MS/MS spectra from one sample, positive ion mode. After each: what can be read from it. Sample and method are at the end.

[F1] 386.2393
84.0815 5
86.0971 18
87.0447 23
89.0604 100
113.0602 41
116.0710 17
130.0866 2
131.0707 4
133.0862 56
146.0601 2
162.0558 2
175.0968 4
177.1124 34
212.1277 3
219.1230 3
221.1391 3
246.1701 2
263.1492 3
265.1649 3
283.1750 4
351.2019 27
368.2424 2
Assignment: C16H36NO9+; most likely C16H32O9 as [M+NH4]+. No structure assigned. A better scan would help confirm this. RT = 222 s.
Peaks:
  m/z 87.0447 C4H7O2+
  m/z 89.0604 C4H9O2+
  m/z 113.0602 C6H9O2+
  m/z 131.0707 C6H11O3+
  m/z 133.0862 C6H13O3+
  m/z 177.1124 C8H17O4+
  m/z 351.2019 C16H31O8+ (loss of H2O + NH3)

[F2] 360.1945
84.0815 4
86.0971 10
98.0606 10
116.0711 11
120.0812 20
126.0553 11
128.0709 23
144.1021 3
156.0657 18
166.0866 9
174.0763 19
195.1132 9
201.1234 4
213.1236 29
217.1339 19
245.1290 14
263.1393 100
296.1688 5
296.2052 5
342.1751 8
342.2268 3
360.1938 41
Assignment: [M+H]+ of C19H25N3O4; probably Pro-Pro-Phe, O=C(O)C(Cc1ccccc1)NC(=O)C1CCCN1C(=O)C1CCCN1 or a near isomer. Class: Polypeptides. RT = 228 s.
Peaks:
  m/z 86.0971 C5H12N+
  m/z 98.0606 C5H8NO+
  m/z 116.0711 C5H10NO2+
  m/z 120.0812 C8H10N+
  m/z 126.0553 C6H8NO2+
  m/z 128.0709 C6H10NO2+
  m/z 156.0657 C7H10NO3+
  m/z 166.0866 C9H12NO2+
  m/z 174.0763 C7H12NO4+
  m/z 195.1132 C10H15N2O2+
  m/z 213.1236 C10H17N2O3+
  m/z 217.1339 C13H17N2O+
  m/z 245.1290 C14H17N2O2+
  m/z 263.1393 C14H19N2O3+ (loss of C5H7NO)
  m/z 360.1938 precursor
Candidates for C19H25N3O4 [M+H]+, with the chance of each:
  Pro-Pro-Phe, O=C(O)C(Cc1ccccc1)NC(=O)C1CCCN1C(=O)C1CCCN1: 0.75
  not listed: 0.25

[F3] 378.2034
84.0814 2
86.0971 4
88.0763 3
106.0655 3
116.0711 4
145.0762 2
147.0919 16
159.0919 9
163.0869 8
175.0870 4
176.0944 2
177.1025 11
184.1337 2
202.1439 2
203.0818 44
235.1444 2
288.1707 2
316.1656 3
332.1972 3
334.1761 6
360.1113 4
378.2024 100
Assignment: Best ion formula, uncertain: C19H28N3O5+. This ion alone may not settle the call. RT = 230 s.
Peaks:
  m/z 84.0814 C5H10N+
  m/z 86.0971 C5H12N+
  m/z 88.0763 C4H10NO+
  m/z 106.0655 C7H8N+
  m/z 116.0711 C5H10NO2+
  m/z 145.0762 C9H9N2+
  m/z 147.0919 C9H11N2+
  m/z 159.0919 C10H11N2+
  m/z 163.0869 C9H11N2O+
  m/z 175.0870 C10H11N2O+
  m/z 177.1025 C10H13N2O+
  m/z 184.1337 C10H18NO2+
  m/z 202.1439 C10H20NO3+
  m/z 203.0818 C11H11N2O2+
  m/z 235.1444 C13H19N2O2+
  m/z 288.1707 C16H22N3O2+ (loss of C3H6O3)
  m/z 316.1656 C17H22N3O3+ (loss of C2H6O2)
  m/z 332.1972 C18H26N3O3+ (loss of CH2O2)
  m/z 334.1761 C17H24N3O4+ (loss of C2H4O)
  m/z 378.2024 precursor

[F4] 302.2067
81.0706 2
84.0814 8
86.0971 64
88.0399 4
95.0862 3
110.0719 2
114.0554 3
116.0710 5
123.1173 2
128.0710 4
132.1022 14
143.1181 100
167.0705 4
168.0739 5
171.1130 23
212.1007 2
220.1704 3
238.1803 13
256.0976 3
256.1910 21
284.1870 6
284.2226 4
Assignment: Fragments with one fitting formula: 143.1181 C7H15N2O+, 132.1022 C6H14NO2+, 86.0971 C5H12N+, 84.0814 C5H10N+. RT = 231 s

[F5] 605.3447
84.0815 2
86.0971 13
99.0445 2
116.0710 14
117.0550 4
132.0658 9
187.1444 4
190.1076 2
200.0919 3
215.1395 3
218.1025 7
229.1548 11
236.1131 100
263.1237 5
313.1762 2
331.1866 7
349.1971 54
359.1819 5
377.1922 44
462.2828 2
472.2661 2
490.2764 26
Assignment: Fragments with one fitting formula: 132.0658 C5H10NO3+, 116.0710 C5H10NO2+, 86.0971 C5H12N+. Tentative formulas, best first: C32H49N2O9+ (92% of fragment height). RT = 233 s

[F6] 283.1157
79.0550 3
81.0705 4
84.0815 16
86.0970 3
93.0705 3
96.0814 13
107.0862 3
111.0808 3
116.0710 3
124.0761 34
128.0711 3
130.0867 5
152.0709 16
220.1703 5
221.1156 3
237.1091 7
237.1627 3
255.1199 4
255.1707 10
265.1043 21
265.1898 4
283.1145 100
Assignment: Fragments with one fitting formula: 152.0709 C8H10NO2+, 130.0867 C6H12NO2+, 128.0711 C6H10NO2+, 124.0761 C7H10NO+, 116.0710 C5H10NO2+, 111.0808 C7H11O+, 107.0862 C8H11+, 96.0814 C6H10N+, 93.0705 C7H9+, 86.0970 C5H12N+, 84.0815 C5H10N+, 81.0705 C6H9+, 79.0550 C6H7+. RT = 236 s

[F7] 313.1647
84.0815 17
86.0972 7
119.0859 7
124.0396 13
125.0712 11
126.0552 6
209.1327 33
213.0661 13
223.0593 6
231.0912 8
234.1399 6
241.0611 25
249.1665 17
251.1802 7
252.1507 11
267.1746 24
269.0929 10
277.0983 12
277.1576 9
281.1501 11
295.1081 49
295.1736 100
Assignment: Fragments with one fitting formula: 126.0552 C6H8NO2+, 125.0712 C6H9N2O+, 124.0396 C6H6NO2+, 119.0859 C9H11+, 86.0972 C5H12N+, 84.0815 C5H10N+. RT = 238 s

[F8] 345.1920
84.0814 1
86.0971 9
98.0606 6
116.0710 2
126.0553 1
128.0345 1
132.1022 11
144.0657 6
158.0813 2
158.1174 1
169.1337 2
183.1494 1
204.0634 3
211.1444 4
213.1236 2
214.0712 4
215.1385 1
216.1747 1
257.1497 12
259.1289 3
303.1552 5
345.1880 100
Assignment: Fragments with one fitting formula: 144.0657 C6H10NO3+, 132.1022 C6H14NO2+, 128.0345 C5H6NO3+, 126.0553 C6H8NO2+, 116.0710 C5H10NO2+, 98.0606 C5H8NO+, 86.0971 C5H12N+, 84.0814 C5H10N+. RT = 238 s

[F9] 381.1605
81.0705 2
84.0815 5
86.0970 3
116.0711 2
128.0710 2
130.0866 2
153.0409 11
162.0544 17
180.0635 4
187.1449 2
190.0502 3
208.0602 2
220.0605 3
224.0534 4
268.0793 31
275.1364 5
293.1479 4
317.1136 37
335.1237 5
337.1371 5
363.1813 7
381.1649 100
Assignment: Fragments with one fitting formula: 130.0866 C6H12NO2+, 128.0710 C6H10NO2+, 116.0711 C5H10NO2+, 86.0970 C5H12N+, 84.0815 C5H10N+, 81.0705 C6H9+. RT = 241 s

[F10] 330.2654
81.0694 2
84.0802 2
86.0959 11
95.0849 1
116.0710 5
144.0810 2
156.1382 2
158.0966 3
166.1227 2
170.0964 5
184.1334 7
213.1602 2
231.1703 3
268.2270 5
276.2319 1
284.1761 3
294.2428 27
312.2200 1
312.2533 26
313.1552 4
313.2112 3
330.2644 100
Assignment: C18H36NO4+; most likely C18H35NO4 as [M+H]+. No structure assigned. RT = 247 s.
Peaks:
  m/z 81.0694 C6H9+
  m/z 84.0802 C5H10N+
  m/z 86.0959 C5H12N+
  m/z 95.0849 C7H11+
  m/z 116.0710 C5H10NO2+
  m/z 144.0810 C10H10N+
  m/z 156.1382 C9H18NO+
  m/z 158.0966 C11H12N+
  m/z 166.1227 C10H16NO+
  m/z 184.1334 C10H18NO2+
  m/z 268.2270 C16H30NO2+ (loss of C2H6O2)
  m/z 276.2319 C18H30NO+ (loss of 3 H2O)
  m/z 294.2428 C18H32NO2+ (loss of 2 H2O)
  m/z 312.2533 C18H34NO3+ (loss of H2O)
  m/z 330.2644 precursor

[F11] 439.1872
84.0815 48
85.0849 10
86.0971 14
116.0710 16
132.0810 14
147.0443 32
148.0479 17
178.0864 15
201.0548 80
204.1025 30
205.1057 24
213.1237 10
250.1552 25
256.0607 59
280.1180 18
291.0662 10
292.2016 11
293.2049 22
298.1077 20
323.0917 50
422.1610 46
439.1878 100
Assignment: Composition C24H27N2O6+; not identified further. A better scan would help confirm this. RT = 252 s.
Peaks:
  m/z 84.0815 C5H10N+
  m/z 86.0971 C5H12N+
  m/z 116.0710 C5H10NO2+
  m/z 132.0810 C9H10N+
  m/z 147.0443 C9H7O2+
  m/z 178.0864 C10H12NO2+
  m/z 201.0548 C12H9O3+
  m/z 204.1025 C12H14NO2+
  m/z 213.1237 C10H17N2O3+
  m/z 256.0607 C14H10NO4+
  m/z 280.1180 C14H18NO5+
  m/z 291.0662 C18H11O4+
  m/z 298.1077 C17H16NO4+
  m/z 323.0917 C19H15O5+
  m/z 422.1610 C24H24NO6+ (loss of NH3)
  m/z 439.1878 precursor

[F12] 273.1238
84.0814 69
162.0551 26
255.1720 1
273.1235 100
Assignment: C15H17N2O3+; most likely C15H16N2O3 as [M+H]+. No structure assigned. RT = 254 s.
Peaks:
  m/z 84.0814 C5H10N+
  m/z 162.0551 C9H8NO2+
  m/z 273.1235 precursor
Candidates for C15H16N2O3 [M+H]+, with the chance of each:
  N-(2-oxochromen-6-yl)piperidine-2-carboxamide, O=C(Nc1ccc2oc(=O)ccc2c1)C1CCCCN1: 0.14
  1-amino-N-(2-oxochromen-6-yl)cyclopentane-1-carboxamide, NC1(C(=O)Nc2ccc3oc(=O)ccc3c2)CCCC1: 0.04
  not listed: 0.82

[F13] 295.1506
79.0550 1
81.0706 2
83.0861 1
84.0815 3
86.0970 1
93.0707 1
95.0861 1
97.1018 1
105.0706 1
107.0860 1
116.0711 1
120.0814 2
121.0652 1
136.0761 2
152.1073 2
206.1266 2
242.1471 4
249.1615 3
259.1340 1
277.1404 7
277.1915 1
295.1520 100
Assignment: Losses from the precursor: H2O to 277.1404. Fragments with one fitting formula: 116.0711 C5H10NO2+, 107.0860 C8H11+, 105.0706 C8H9+, 97.1018 C7H13+, 95.0861 C7H11+, 93.0707 C7H9+, 86.0970 C5H12N+, 84.0815 C5H10N+, 83.0861 C6H11+, 81.0706 C6H9+, 79.0550 C6H7+. RT = 255 s

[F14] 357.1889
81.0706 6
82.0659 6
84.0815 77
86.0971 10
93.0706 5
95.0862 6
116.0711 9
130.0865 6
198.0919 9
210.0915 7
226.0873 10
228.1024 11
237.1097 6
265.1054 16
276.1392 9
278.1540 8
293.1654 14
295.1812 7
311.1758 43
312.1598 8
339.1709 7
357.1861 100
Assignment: Fragments with one fitting formula: 130.0865 C6H12NO2+, 116.0711 C5H10NO2+, 95.0862 C7H11+, 93.0706 C7H9+, 86.0971 C5H12N+, 84.0815 C5H10N+, 82.0659 C5H8N+, 81.0706 C6H9+. RT = 258 s

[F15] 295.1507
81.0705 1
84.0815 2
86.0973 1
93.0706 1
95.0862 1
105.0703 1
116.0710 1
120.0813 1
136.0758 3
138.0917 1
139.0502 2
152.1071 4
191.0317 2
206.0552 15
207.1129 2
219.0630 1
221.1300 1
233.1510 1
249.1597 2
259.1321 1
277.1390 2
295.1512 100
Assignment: Fragments with one fitting formula: 116.0710 C5H10NO2+, 105.0703 C8H9+, 95.0862 C7H11+, 93.0706 C7H9+, 86.0973 C5H12N+, 84.0815 C5H10N+, 81.0705 C6H9+. RT = 263 s

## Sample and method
Species: Mus musculus
Instrument: Q Exactive
Preparation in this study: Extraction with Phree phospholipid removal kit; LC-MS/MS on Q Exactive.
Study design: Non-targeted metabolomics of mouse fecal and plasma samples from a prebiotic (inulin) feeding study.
Material: feces
Extract: Phree phospholipid removal kit
Treatment: inulin prebiotic
Data set: Plasma and Fecal Samples
